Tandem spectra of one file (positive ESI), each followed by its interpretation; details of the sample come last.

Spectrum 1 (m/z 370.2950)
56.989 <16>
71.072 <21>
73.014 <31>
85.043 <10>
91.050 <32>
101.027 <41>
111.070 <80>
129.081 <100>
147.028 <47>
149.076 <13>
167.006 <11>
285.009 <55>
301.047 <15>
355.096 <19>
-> The ion is C21H40NO4+. A better scan would help confirm this. Some main peaks are unassigned, so the spectrum may be mixed. Retention 800 s.

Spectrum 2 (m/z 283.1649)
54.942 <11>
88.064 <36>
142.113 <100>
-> Best ion formula, uncertain: C14H23N2O4+. A better scan would help confirm this. Some main peaks are unassigned, so the spectrum may be mixed. Retention 800 s.

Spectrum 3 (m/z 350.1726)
56.021 <3>
98.999 <5>
115.087 <3>
124.129 <29>
133.056 <8>
135.980 <100> (C4H3KNO2+)
142.016 <3>
143.068 <4>
162.037 <5>
171.071 <16>
177.102 <5>
202.014 <3>
216.088 <3>
256.127 <7>
-> Best ion formula, uncertain: C17H29KNO4+. This ion alone may not settle the call. Confidence 0.74. Retention 798 s.

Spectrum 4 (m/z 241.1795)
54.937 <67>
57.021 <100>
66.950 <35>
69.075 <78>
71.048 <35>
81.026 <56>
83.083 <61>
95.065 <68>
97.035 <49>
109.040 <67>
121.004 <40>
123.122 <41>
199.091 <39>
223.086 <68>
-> No formula scored well. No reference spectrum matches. Retention 800 s.

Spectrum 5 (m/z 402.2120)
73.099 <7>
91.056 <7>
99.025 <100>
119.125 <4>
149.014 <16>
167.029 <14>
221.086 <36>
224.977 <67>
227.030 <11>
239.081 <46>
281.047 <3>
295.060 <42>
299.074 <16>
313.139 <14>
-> Likely siloxane background ion. A better scan would help confirm this. Confidence 0.93. Retention 801 s.

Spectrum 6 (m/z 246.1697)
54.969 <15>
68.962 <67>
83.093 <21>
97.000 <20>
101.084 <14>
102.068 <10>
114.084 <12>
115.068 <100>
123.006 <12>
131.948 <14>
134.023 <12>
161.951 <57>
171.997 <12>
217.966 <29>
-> Best ion formula, uncertain: C12H24NO4+. A better scan would help confirm this. Some main peaks are unassigned, so the spectrum may be mixed. Retention 798 s.

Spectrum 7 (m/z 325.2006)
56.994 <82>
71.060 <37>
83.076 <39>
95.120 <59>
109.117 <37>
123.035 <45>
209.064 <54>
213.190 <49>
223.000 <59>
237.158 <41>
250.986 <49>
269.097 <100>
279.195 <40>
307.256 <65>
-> Mass differences fit CH2O2 to 279.195. No formula scored well. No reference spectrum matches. Retention 799 s.

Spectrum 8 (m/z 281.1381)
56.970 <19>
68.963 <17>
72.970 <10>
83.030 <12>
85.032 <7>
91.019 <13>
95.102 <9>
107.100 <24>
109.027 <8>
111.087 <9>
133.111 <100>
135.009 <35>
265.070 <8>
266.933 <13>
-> The ion is C15H21O5+. A better scan would help confirm this. Some main peaks are unassigned, so the spectrum may be mixed. Retention 799 s.

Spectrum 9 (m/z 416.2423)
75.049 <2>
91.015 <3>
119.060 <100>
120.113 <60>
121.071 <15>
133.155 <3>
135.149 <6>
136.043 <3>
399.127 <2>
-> No formula scored well. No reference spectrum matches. Retention 799 s.

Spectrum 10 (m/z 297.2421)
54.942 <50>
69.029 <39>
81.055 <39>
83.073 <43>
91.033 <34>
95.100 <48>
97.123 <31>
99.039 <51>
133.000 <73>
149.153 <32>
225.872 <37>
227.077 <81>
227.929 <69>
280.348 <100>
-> No formula scored well. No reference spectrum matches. Retention 800 s.

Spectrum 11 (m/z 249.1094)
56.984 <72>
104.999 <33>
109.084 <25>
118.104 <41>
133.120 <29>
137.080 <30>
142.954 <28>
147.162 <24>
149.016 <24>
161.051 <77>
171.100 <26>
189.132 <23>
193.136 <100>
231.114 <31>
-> Best ion formula, uncertain: C12H18NaO4+. This ion alone may not settle the call. Some main peaks are unassigned, so the spectrum may be mixed. Retention 799 s.

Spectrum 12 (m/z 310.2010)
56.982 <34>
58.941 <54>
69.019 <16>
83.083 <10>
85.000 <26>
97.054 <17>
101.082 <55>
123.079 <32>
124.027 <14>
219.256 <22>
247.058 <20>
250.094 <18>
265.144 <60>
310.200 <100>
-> Best ion formula, uncertain: C17H28NO4+. A better scan would help confirm this. Retention 799 s.

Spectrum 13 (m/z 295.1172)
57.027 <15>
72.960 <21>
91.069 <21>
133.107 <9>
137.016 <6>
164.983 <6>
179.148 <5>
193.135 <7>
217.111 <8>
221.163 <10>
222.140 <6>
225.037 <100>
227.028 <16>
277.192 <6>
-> Likely siloxane background ion. A better scan would help confirm this. Confidence 0.93. Retention 800 s.

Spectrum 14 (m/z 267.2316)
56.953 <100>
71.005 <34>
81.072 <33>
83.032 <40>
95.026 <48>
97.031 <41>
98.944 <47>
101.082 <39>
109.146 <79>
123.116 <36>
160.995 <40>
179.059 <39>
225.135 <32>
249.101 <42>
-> Best ion formula, uncertain: C17H31O2+. Some main peaks are unassigned, so the spectrum may be mixed. Retention 799 s.

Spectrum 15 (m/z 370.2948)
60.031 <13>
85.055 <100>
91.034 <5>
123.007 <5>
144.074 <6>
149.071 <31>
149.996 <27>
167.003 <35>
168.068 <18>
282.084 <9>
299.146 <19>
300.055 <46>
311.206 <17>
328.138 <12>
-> The ion is C21H40NO4+. A better scan would help confirm this. Some main peaks are unassigned, so the spectrum may be mixed. Retention 798 s.

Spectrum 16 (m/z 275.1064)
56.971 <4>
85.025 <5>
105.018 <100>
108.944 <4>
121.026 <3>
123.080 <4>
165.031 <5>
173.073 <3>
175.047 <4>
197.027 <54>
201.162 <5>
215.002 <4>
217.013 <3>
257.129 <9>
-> Best ion formula, uncertain: C19H15O2+. A better scan would help confirm this. Some main peaks are unassigned, so the spectrum may be mixed. Retention 799 s.

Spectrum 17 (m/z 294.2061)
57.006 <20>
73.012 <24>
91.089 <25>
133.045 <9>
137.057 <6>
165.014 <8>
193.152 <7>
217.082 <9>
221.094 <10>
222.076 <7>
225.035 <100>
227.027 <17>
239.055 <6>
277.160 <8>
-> Best ion formula, uncertain: C17H28NO3+. Some main peaks are unassigned, so the spectrum may be mixed. Retention 799 s.

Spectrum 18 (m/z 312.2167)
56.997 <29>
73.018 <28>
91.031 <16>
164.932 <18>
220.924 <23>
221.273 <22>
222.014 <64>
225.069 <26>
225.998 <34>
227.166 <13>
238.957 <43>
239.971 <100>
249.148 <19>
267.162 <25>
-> Best ion formula, uncertain: C17H30NO4+. Some main peaks are unassigned, so the spectrum may be mixed. Retention 799 s.

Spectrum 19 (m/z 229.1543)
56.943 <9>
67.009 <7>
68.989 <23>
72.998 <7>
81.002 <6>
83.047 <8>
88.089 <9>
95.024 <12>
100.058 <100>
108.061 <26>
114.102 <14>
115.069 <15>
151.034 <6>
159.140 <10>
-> Best ion formula, uncertain: C11H21N2O3+. A better scan would help confirm this. Some main peaks are unassigned, so the spectrum may be mixed. Retention 800 s.

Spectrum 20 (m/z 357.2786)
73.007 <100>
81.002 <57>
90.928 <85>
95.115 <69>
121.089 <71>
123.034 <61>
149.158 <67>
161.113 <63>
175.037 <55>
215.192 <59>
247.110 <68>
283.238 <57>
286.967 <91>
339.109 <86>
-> Best ion formula, uncertain: C24H37O2+. Retention 800 s.

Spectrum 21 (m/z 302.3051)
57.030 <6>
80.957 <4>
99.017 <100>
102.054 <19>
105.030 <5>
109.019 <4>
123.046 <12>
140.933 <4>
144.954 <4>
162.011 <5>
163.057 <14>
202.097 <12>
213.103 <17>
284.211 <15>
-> Best ion formula, uncertain: C18H40NO2+. Some main peaks are unassigned, so the spectrum may be mixed. Retention 799 s.

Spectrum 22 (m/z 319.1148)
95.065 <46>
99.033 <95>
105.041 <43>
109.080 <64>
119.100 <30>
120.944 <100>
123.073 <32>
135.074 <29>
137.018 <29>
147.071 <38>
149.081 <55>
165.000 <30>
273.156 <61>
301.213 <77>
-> No formula scored well. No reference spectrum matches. Retention 800 s.

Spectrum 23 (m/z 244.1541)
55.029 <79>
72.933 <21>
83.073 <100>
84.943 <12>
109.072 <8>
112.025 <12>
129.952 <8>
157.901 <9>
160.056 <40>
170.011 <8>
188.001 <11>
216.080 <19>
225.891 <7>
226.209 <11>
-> Best ion formula, uncertain: C12H22NO4+. Some main peaks are unassigned, so the spectrum may be mixed. Retention 799 s.

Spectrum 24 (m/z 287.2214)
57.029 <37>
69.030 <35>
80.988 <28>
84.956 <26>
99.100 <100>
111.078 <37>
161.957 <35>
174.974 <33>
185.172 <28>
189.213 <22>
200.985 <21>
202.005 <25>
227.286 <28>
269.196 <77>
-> Best ion formula, uncertain: C16H31O4+. A better scan would help confirm this. Some main peaks are unassigned, so the spectrum may be mixed. Retention 798 s.

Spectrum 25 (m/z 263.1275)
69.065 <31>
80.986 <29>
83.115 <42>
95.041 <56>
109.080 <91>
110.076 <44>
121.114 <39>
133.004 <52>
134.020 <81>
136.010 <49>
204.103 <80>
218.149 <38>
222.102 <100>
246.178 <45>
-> No formula scored well. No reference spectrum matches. Retention 800 s.

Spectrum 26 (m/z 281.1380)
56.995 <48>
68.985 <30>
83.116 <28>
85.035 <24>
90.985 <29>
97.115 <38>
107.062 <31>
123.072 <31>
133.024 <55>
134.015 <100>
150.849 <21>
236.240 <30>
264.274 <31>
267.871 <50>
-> The ion is C15H21O5+. A better scan would help confirm this. Some main peaks are unassigned, so the spectrum may be mixed. Retention 800 s.

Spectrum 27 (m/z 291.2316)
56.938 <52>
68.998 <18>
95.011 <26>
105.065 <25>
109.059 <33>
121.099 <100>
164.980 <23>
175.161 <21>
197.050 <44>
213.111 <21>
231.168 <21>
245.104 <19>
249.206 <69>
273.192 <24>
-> No formula scored well. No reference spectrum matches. Retention 799 s.

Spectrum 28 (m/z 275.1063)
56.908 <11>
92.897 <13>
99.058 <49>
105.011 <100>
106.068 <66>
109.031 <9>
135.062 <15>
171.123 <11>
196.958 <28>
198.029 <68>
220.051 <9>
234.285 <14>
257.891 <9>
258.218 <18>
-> The ion is C19H15O2+. A better scan would help confirm this. Some main peaks are unassigned, so the spectrum may be mixed. Retention 801 s.

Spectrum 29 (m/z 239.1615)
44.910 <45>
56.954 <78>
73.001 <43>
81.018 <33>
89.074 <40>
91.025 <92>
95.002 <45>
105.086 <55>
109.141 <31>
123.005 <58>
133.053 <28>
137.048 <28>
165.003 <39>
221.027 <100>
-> No formula scored well. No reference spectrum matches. Retention 801 s.

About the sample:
Species: Homo sapiens
Acquired on: Orbitrap Eclipse
This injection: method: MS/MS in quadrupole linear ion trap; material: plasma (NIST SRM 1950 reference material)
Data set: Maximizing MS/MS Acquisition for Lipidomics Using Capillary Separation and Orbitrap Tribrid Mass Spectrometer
